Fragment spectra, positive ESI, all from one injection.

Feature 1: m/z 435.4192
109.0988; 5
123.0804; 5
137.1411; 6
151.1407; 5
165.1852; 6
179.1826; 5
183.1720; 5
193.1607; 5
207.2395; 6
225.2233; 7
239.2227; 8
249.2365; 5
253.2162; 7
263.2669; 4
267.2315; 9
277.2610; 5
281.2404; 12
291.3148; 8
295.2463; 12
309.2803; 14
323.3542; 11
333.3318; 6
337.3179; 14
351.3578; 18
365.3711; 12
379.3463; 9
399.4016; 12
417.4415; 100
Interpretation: Composition C29H55O2+; not identified further. This scan alone may not settle the call. Some main peaks are unassigned, so the spectrum may be mixed. RT 52.4 min.

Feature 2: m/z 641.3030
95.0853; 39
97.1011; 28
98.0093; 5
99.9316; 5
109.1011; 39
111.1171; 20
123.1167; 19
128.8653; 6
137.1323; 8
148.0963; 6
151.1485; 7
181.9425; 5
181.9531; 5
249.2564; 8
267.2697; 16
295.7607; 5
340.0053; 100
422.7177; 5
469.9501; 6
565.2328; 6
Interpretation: Fragments with one fitting formula: 151.1485 C11H19+, 148.0963 C6H14NO3+, 137.1323 C10H17+, 123.1167 C9H15+, 111.1171 C8H15+, 109.1011 C8H13+, 97.1011 C7H13+, 95.0853 C7H11+. RT 52.6 min.

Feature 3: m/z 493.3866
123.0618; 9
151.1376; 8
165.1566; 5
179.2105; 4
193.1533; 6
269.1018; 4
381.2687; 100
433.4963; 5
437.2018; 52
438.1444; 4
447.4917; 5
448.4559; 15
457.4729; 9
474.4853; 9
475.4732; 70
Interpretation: Composition C28H54NaO5+; not identified further. This scan alone may not settle the call. Some main peaks are unassigned, so the spectrum may be mixed. RT 53.7 min.

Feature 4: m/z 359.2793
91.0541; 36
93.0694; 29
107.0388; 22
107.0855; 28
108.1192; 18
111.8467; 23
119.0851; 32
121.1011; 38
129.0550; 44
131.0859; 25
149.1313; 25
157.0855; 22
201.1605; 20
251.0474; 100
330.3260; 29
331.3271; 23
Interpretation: Fragments with one fitting formula: 131.0859 C10H11+, 129.0550 C6H9O3+, 121.1011 C9H13+, 119.0851 C9H11+, 107.0855 C8H11+, 93.0694 C7H9+, 91.0541 C7H7+. Commonly read as 91.0541 (benzyl or tropylium), though other structures fit. RT 53.7 min.

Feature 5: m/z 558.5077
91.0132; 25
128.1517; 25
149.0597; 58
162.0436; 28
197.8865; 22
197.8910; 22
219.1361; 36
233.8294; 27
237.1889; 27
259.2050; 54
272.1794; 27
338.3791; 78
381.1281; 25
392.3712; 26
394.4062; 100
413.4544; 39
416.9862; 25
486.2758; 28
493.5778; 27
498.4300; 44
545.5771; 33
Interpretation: Ion formula probably C33H68NO5+. This scan alone may not settle the call. RT 53.7 min.

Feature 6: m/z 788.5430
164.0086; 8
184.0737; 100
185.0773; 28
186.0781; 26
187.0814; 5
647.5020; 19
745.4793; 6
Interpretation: Likely the lipid PS 36:2 (C42H78NO10P, [M+H]+). Confidence 0.89. RT 53.9 min.
Assigned peaks: 184.0737 C5H15NO4P+; 647.5020 C36H72O7P+

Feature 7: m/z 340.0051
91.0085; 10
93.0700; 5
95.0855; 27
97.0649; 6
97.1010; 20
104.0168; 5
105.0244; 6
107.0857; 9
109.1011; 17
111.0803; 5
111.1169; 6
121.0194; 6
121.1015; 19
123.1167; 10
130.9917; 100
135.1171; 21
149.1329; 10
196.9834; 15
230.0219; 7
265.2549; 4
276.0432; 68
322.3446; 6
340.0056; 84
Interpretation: Ion formula probably C14H11ClNO5S+. This scan alone may not settle the call. RT 54.0 min.

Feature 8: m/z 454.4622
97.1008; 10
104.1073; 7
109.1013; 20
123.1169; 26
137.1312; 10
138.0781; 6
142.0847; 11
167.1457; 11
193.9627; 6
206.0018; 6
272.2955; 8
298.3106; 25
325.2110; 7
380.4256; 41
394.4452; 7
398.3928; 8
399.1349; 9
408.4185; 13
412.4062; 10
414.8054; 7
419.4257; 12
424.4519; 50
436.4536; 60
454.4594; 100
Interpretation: Mass differences fit CH2O to 424.4519, H2O + NH3 to 419.4257. Fragments with one fitting formula: 123.1169 C9H15+, 109.1013 C8H13+, 104.1073 C5H14NO+, 97.1008 C7H13+. RT 54.0 min.

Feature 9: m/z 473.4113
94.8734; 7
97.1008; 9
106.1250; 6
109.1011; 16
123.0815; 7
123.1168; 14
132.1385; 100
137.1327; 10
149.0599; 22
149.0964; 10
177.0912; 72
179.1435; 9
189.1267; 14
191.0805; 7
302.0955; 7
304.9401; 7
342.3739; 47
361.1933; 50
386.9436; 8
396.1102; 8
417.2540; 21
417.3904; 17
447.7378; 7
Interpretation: Fragments with one fitting formula: 149.0964 C10H13O+, 137.1327 C10H17+, 132.1385 C7H18NO+, 123.1168 C9H15+, 109.1011 C8H13+, 97.1008 C7H13+. RT 54.1 min.

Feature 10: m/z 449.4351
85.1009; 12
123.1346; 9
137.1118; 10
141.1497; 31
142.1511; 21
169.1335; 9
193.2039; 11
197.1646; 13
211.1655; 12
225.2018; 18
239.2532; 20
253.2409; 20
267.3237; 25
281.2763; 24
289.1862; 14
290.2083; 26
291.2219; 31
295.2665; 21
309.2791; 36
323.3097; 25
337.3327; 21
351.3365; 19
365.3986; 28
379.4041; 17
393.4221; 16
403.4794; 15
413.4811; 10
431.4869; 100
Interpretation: Fragments with one fitting formula: 169.1335 C9H17N2O+, 85.1009 C6H13+. RT 55.0 min.

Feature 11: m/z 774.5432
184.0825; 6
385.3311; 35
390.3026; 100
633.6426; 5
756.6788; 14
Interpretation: Composition C45H77NO7P+; not identified further. This scan alone may not settle the call. RT 55.4 min.

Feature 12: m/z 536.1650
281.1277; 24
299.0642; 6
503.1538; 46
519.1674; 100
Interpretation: Likely siloxane background ion. This scan alone may not settle the call. Confidence 0.93. RT 55.4 min.

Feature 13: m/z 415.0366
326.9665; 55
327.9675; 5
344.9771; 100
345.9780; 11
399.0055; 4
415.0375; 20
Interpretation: Likely inorganic or metal-containing ion. Confidence 0.80. RT 55.6 min.

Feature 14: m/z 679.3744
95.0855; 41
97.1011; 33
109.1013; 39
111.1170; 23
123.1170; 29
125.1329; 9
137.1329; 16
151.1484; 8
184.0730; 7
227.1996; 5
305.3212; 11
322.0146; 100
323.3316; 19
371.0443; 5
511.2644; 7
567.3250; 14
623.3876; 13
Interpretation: Fragments with one fitting formula: 151.1484 C11H19+, 137.1329 C10H17+, 125.1329 C9H17+, 123.1170 C9H15+, 111.1170 C8H15+, 109.1013 C8H13+, 97.1011 C7H13+, 95.0855 C7H11+. Formula candidates: C42H51N2O6+, score 0.14. RT 55.6 min.

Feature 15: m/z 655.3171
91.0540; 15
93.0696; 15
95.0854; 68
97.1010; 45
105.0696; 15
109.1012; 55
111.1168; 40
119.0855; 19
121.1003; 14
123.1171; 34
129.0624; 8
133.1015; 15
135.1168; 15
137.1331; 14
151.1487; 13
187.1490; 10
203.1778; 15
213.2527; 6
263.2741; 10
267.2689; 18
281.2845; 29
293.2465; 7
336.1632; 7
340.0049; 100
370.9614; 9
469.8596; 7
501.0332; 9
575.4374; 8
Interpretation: Fragments with one fitting formula: 151.1487 C11H19+, 137.1331 C10H17+, 135.1168 C10H15+, 133.1015 C10H13+, 123.1171 C9H15+, 119.0855 C9H11+, 111.1168 C8H15+, 109.1012 C8H13+, 105.0696 C8H9+, 97.1010 C7H13+, 95.0854 C7H11+, 93.0696 C7H9+, 91.0540 C7H7+. Commonly read as 91.0540 (benzyl or tropylium), though other structures fit. RT 55.7 min.

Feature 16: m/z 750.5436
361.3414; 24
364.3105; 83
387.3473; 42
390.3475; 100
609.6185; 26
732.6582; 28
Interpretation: Ion formula probably C43H77NO7P+. RT 55.7 min.

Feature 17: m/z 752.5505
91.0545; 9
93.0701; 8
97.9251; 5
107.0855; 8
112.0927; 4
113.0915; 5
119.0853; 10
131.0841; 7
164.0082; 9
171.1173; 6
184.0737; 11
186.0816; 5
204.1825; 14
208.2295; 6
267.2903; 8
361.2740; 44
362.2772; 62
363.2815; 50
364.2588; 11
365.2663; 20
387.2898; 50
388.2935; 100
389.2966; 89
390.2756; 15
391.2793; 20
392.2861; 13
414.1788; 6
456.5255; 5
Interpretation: Ion formula probably C43H77NO7P+. Likely class: Glycerophospholipids. What was isolated is the M+2 isotope of that ion. Confidence 0.89. RT 55.8 min.

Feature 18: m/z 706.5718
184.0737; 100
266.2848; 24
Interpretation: Likely the lipid PC O-31:0 (C39H80NO7P, [M+H]+). Confidence 0.72. RT 55.8 min.
Assigned peaks: 184.0737 C5H15NO4P+; 266.2848 C18H36N+

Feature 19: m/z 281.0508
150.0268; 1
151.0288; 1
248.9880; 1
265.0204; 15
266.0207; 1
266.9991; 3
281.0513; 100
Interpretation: Ion formula probably C13H14ClN2OS+. This scan alone may not settle the call. Confidence 0.70. RT 56.0 min.
Assigned peaks: 265.0204 C12H10ClN2OS+ (loss of CH4); 281.0513 C13H14ClN2OS+ (precursor)

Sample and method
Organism or sample type: Homo sapiens
Acquired on: LTQ Orbitrap Velos
Run details: treatment: mock infection; time: 0 h; method: lipidomics, positive mode, HSS T3 column, LTQ Orbitrap Velos; material: primary human microvascular endothelial cells; extract: MPLEx chloroform phase (lipids)
Study: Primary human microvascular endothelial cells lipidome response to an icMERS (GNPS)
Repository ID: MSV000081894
